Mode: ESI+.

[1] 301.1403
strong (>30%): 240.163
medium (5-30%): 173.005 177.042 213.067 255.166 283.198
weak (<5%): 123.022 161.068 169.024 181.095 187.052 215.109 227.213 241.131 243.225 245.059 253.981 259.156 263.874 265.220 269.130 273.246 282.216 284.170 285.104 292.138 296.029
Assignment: Tentative composition C16H22NaO4+. A better scan would help confirm this. Some main peaks are unassigned, so the spectrum may be mixed. RT 403 s.

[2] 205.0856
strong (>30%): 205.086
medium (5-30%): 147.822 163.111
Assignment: Tentative composition C12H13O3+. A better scan would help confirm this. RT 407 s.

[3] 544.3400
strong (>30%): 104.107 [C5H14NO+] 184.073 [C5H15NO4P+]
medium (5-30%): 484.252 485.255 526.330 [C28H49NO6P+] 544.340 [C28H51NO7P+ precursor]
weak (<5%): 105.110 125.000 146.982 258.110 483.250
Assignment: Probably LPC 20:4, C28H50NO7P, as [M+H]+. RT 413 s.

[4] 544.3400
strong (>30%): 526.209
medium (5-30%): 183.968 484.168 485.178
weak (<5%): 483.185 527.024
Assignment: Composition C28H51NO7P+; not identified further. A better scan would help confirm this. Some main peaks are unassigned, so the spectrum may be mixed. RT 413 s.

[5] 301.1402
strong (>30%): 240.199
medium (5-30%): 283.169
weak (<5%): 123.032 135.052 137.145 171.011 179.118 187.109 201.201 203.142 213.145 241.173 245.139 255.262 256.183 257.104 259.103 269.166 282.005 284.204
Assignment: Tentative composition C16H22NaO4+. A better scan would help confirm this. Some main peaks are unassigned, so the spectrum may be mixed. RT 416 s.

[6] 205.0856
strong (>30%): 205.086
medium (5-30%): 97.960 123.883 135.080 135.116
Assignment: Tentative composition C12H13O3+. RT 416 s.

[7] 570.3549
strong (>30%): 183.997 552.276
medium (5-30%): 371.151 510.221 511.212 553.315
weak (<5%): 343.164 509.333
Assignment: Composition C30H53NO7P+; not identified further. A better scan would help confirm this. Some main peaks are unassigned, so the spectrum may be mixed. RT 422 s.

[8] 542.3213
strong (>30%): 104.107 [C5H14NO+] 483.248 [C23H41NaO7P+]
medium (5-30%): 146.982 [C2H5NaO4P+] 542.324 [C26H50NNaO7P+ precursor]
weak (<5%): 337.274 [C21H37O3+] 359.257 439.223 500.323
Assignment: C26H50NNaO7P+; most likely C26H50NO7P as [M+Na]+. No structure assigned. Likely class: Glycerophospholipids. RT 424 s.

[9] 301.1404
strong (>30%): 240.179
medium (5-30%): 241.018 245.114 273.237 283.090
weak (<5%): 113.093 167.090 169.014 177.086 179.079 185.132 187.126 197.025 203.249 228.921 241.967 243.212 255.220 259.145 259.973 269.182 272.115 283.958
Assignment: Composition C16H22NaO4+; not identified further. Another ion of the same compound would help confirm this. Some main peaks are unassigned, so the spectrum may be mixed. RT 428 s.

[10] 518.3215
strong (>30%): 146.982 [C2H5NaO4P+] 313.274 [C19H37O3+] 459.249 [C21H41NaO7P+]
medium (5-30%): 518.323 [C24H50NNaO7P+ precursor]
weak (<5%): 104.107 184.073 239.238 257.248 335.256
Assignment: Tentatively the lipid LPC 16:0 (C24H50NO7P, [M+Na]+). RT 432 s.

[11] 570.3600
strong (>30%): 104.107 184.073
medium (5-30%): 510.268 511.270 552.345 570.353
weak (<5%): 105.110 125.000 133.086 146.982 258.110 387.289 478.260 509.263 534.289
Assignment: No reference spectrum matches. Tentative formulas, best first: C28H53NNaO9+ 0.21. Low-mass fragments fit 104.107 C5H14NO+. Commonly read as 104.107 (choline), though other structures fit. RT 437 s.

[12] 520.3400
strong (>30%): 104.107 [C5H14NO+] 184.073 [C5H15NO4P+]
medium (5-30%): 146.982 314.278 315.280 460.252 461.255 502.330 [C26H49NO6P+] 520.338 [C26H51NO7P+ precursor]
weak (<5%): 125.000 147.985 148.986 258.110 313.274 [C19H37O3+] 337.275
Assignment: Tentatively the lipid LPC 18:2 (C26H50NO7P, [M+H]+). RT 439 s.

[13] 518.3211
strong (>30%): 146.982 [C2H5NaO4P+] 313.274 [C19H37O3+] 459.248 [C21H41NaO7P+]
medium (5-30%): 104.107 [C5H14NO+] 518.322 [C24H50NNaO7P+ precursor]
weak (<5%): 257.247 335.256
Assignment: Tentatively the lipid LPC 16:0 (C24H50NO7P, [M+Na]+). RT 441 s.

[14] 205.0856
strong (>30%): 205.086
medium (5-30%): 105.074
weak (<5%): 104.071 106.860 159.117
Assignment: Tentative composition C12H13O3+. A better scan would help confirm this. RT 443 s.

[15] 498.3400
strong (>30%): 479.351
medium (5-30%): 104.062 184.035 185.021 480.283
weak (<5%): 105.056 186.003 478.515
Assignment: Tentative composition C27H48NO7+. A better scan would help confirm this. Some main peaks are unassigned, so the spectrum may be mixed. RT 447 s.

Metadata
Organism or sample type: Homo sapiens
MS platform: LTQ Velos ETD
Material: blood plasma
Clinical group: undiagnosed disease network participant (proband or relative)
Method: LC-MS/MS lipidomics positive mode
Title: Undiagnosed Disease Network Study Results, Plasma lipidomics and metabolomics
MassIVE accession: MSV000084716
